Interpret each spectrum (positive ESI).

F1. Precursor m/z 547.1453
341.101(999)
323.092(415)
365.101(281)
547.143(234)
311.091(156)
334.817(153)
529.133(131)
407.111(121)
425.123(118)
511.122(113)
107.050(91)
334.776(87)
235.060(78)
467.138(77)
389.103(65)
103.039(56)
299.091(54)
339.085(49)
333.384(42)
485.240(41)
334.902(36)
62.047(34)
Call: Likely formula C26H26O13 ([M+H]+, ion C26H27O13+). This scan alone may not settle the call. Eluted at 4.8 min.
Fragment ions: 103.039 C4H7O3+; 107.050 C7H7O+; 235.060 C12H11O5+; 299.091 C17H15O5+; 311.091 C18H15O5+; 323.092 C19H15O5+; 339.085 C19H15O6+; 341.101 C19H17O6+; 365.101 C21H17O6+; 389.103 C23H17O6+; 407.111 C23H19O7+; 425.123 C23H21O8+; 511.122 C26H23O11+; 529.133 C26H25O12+; 547.143 C26H27O13+ (precursor)
Ranked candidates for C26H28O14 [M+H-H2O]+: Schaftoside, O=c1cc(-c2ccc(O)cc2)oc2c(C3OCC(O)C(O)C3O)c(O)c(C3OC(CO)C(O)C(O)C3O)c(O)c12 0.07; Isoschaftoside, O=c1cc(-c2ccc(O)cc2)oc2c(C3OC(CO)C(O)C(O)C3O)c(O)c(C3OCC(O)C(O)C3O)c(O)c12 0.04; none of these 0.89

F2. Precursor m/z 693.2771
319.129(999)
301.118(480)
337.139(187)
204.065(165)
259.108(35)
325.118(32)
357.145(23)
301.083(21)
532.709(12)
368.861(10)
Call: Tentative composition C35H41N4O11+. Class: Tetrapyrroles and derivatives. Eluted at 4.8 min.
Fragment ions: 204.065 C11H10NO3+; 301.118 C16H17N2O4+; 319.129 C16H19N2O5+; 337.139 C16H21N2O6+

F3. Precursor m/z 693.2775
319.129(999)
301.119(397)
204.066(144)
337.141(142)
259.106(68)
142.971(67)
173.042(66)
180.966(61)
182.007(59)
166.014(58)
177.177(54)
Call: Tentative composition C35H41N4O11+. Class: Tetrapyrroles and derivatives. Eluted at 4.8 min.
Fragment ions: 166.014 C7H4NO4+; 204.066 C11H10NO3+; 301.119 C16H17N2O4+; 319.129 C16H19N2O5+; 337.141 C16H21N2O6+

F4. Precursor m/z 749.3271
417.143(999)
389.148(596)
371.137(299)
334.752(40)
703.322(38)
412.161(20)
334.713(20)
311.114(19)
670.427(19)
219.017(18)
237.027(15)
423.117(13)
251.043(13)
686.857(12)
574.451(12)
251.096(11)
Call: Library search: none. Ranked ion formulas (unconfirmed): C40H49N2O12+ 0.17. Eluted at 4.8 min.

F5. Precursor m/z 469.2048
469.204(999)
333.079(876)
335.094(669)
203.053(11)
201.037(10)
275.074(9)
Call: Likely formula C21H34O10 ([M+Na]+, ion C21H34NaO10+). This scan alone may not settle the call. Eluted at 4.8 min.
Fragment ions: 333.079 C11H18NaO10+; 335.094 C11H20NaO10+; 469.204 C21H34NaO10+ (precursor)
Ranked candidates for C21H34O10 [M+Na]+: CC1(C)C2CC=C(COC3OC(COC4OC(CO)C(O)C4O)C(O)C(O)C3O)C1C2 0.09; CC1(C)C2CC=C(COC3OC(COC4OCC(O)C(O)C4O)C(O)C(O)C3O)C1C2 0.06; none of these 0.85

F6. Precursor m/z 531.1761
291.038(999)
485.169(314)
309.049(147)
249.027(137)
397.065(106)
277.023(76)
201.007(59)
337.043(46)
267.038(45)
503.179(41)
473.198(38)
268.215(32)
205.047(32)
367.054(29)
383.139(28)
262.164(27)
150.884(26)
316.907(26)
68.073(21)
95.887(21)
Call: Tentative composition C27H28N2NaO8+. Another ion of the same compound would help confirm this. Eluted at 4.9 min.
Fragment ions: 267.038 C12H8N2NaO4+; 291.038 C14H8N2NaO4+; 337.043 C15H10N2NaO6+; 485.169 C26H26N2NaO6+; 503.179 C26H28N2NaO7+

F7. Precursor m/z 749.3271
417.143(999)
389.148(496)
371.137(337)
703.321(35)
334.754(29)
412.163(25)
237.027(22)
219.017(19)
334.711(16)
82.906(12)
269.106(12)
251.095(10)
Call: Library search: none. Ranked ion formulas (unconfirmed): C40H49N2O12+ 0.18. Eluted at 4.9 min.

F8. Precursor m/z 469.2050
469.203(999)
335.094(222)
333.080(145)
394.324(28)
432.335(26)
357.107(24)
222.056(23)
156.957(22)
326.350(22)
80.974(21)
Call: Tentative composition C21H34NaO10+. Eluted at 5.0 min.
Fragment ions: 333.080 C11H18NaO10+; 335.094 C11H20NaO10+; 469.203 C21H34NaO10+ (precursor)

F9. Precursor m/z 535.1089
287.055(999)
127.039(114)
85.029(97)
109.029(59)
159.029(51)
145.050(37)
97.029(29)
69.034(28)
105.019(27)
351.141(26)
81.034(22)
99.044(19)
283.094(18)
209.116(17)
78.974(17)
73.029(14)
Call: [M+H]+ of C24H22O14; probably UNII-Y21Y84KXUM, O=C(O)CC(=O)OCC1OC(Oc2c(-c3ccc(O)cc3)oc3cc(O)cc(O)c3c2=O)C(O)C(O)C1O or a near isomer. Class: Flavonoids. Eluted at 5.0 min.
Fragment ions: 85.029 C4H5O2+; 109.029 C6H5O2+; 127.039 C6H7O3+; 159.029 C6H7O5+; 287.055 C15H11O6+
Ranked candidates for C24H22O14 [M+H]+: UNII-Y21Y84KXUM, O=C(O)CC(=O)OCC1OC(Oc2c(-c3ccc(O)cc3)oc3cc(O)cc(O)c3c2=O)C(O)C(O)C1O 0.76; none of these 0.24

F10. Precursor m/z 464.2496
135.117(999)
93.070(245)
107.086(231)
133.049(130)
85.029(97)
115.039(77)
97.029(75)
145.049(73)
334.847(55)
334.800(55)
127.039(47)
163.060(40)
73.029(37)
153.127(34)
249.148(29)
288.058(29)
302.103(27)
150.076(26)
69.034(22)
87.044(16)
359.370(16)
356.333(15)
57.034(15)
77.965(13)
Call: Tentatively CC1(C)C2CC=C(COC3OC(COC4OCC(O)C(O)C4O)C(O)C(O)C3O)C1C2 or a related isomer (C21H34O10, [M+NH4]+). Class: Prenol lipids. Eluted at 5.0 min.
Fragment ions: 85.029 C4H5O2+; 93.070 C7H9+; 97.029 C5H5O2+; 107.086 C8H11+; 115.039 C5H7O3+; 127.039 C6H7O3+; 133.049 C5H9O4+; 135.117 C10H15+; 145.049 C6H9O4+

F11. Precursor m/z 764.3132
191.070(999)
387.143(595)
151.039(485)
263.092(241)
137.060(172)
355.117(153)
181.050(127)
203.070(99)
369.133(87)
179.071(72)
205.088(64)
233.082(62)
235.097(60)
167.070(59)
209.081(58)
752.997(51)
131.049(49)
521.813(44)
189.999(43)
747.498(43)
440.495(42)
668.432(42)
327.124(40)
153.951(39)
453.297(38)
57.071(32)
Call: Tentatively COc1cc(C2OC(c3cc(OC)c(OC(CO)C(O)c4ccc(OC5OC(CO)C(O)C(O)C5O)c(OC)c4)c(OC)c3)C3COCC23)ccc1O or a related isomer (C37H46O16, [M+NH4]+). Class: Lignan glycosides. Eluted at 5.0 min.
Fragment ions: 131.049 C9H7O+; 137.060 C8H9O2+; 151.039 C8H7O3+; 167.070 C9H11O3+; 179.071 C10H11O3+; 181.050 C9H9O4+; 189.999 C5H4NO7+; 191.070 C11H11O3+; 203.070 C12H11O3+; 209.081 C11H13O4+; 233.082 C13H13O4+; 235.097 C13H15O4+; 263.092 C14H15O5+; 355.117 C20H19O6+; 369.133 C21H21O6+; 387.143 C21H23O7+

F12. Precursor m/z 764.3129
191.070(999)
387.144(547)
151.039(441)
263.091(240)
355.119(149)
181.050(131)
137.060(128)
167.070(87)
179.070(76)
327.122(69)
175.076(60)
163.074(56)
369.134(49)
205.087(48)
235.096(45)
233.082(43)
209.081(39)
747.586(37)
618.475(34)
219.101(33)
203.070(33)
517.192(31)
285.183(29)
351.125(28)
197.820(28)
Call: Tentatively COc1cc(C2OC(c3cc(OC)c(OC(CO)C(O)c4ccc(OC5OC(CO)C(O)C(O)C5O)c(OC)c4)c(OC)c3)C3COCC23)ccc1O or a related isomer (C37H46O16, [M+NH4]+). Class: Lignan glycosides. Eluted at 5.0 min.
Fragment ions: 137.060 C8H9O2+; 151.039 C8H7O3+; 167.070 C9H11O3+; 175.076 C11H11O2+; 179.070 C10H11O3+; 181.050 C9H9O4+; 191.070 C11H11O3+; 205.087 C12H13O3+; 233.082 C13H13O4+; 235.096 C13H15O4+; 263.091 C14H15O5+; 327.122 C19H19O5+; 355.119 C20H19O6+; 369.134 C21H21O6+; 387.144 C21H23O7+

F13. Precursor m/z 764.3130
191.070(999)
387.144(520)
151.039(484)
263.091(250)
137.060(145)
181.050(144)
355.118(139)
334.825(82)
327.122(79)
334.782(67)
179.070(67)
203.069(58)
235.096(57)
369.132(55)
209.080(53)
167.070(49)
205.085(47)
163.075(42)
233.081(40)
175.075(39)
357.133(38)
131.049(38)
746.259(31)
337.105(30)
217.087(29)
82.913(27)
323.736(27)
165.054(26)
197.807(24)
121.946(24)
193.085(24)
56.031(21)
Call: Tentatively COc1cc(C2OC(c3cc(OC)c(OC(CO)C(O)c4ccc(OC5OC(CO)C(O)C(O)C5O)c(OC)c4)c(OC)c3)C3COCC23)ccc1O or a related isomer (C37H46O16, [M+NH4]+). Class: Lignan glycosides. Eluted at 5.0 min.
Fragment ions: 137.060 C8H9O2+; 151.039 C8H7O3+; 163.075 C10H11O2+; 167.070 C9H11O3+; 179.070 C10H11O3+; 181.050 C9H9O4+; 191.070 C11H11O3+; 203.069 C12H11O3+; 205.085 C12H13O3+; 209.080 C11H13O4+; 235.096 C13H15O4+; 263.091 C14H15O5+; 327.122 C19H19O5+; 355.118 C20H19O6+; 369.132 C21H21O6+; 387.144 C21H23O7+

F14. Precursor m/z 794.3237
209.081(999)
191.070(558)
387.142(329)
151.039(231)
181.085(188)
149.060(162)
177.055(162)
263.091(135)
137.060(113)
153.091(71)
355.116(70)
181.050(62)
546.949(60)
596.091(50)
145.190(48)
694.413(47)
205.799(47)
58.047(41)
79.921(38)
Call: Tentatively COc1cc(C(O)C(CO)Oc2c(OC)cc(C3OC(c4cc(OC)c(O)c(OC)c4)C4COCC34)cc2OC)ccc1OC1OC(CO)C(O)C(O)C1O or a related isomer (C38H48O17, [M+NH4]+). Class: Lignan glycosides. Eluted at 5.0 min.
Fragment ions: 137.060 C8H9O2+; 149.060 C9H9O2+; 151.039 C8H7O3+; 153.091 C9H13O2+; 177.055 C10H9O3+; 181.050 C9H9O4+; 181.085 C10H13O3+; 191.070 C11H11O3+; 209.081 C11H13O4+; 263.091 C14H15O5+; 355.116 C20H19O6+; 596.091 C24H22NO17+

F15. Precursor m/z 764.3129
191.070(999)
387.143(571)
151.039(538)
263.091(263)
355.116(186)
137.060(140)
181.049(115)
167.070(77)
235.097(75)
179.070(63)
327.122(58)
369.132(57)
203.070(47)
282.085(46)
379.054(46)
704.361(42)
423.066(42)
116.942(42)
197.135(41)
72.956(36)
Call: Tentatively COc1cc(C2OC(c3cc(OC)c(OC(CO)C(O)c4ccc(OC5OC(CO)C(O)C(O)C5O)c(OC)c4)c(OC)c3)C3COCC23)ccc1O or a related isomer (C37H46O16, [M+NH4]+). Class: Lignan glycosides. Eluted at 5.0 min.
Fragment ions: 137.060 C8H9O2+; 151.039 C8H7O3+; 167.070 C9H11O3+; 179.070 C10H11O3+; 181.049 C9H9O4+; 191.070 C11H11O3+; 203.070 C12H11O3+; 235.097 C13H15O4+; 263.091 C14H15O5+; 327.122 C19H19O5+; 355.116 C20H19O6+; 369.132 C21H21O6+; 387.143 C21H23O7+

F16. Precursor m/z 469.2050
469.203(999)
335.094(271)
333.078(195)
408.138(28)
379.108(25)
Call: Tentative composition C21H34NaO10+. Eluted at 5.1 min.
Fragment ions: 333.078 C11H18NaO10+; 335.094 C11H20NaO10+; 469.203 C21H34NaO10+ (precursor)
Ranked candidates for C21H34O10 [M+Na]+: C=C1C(OC2OC(COC3OCC(O)C(O)C3O)C(O)C(O)C2O)CC2CC1C2(C)C 0.14; none of these 0.86

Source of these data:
Species: Rhus aromatica
MS platform: Orbitrap Fusion
Setting: botanical garden, adult live plants
Material: stem
Study: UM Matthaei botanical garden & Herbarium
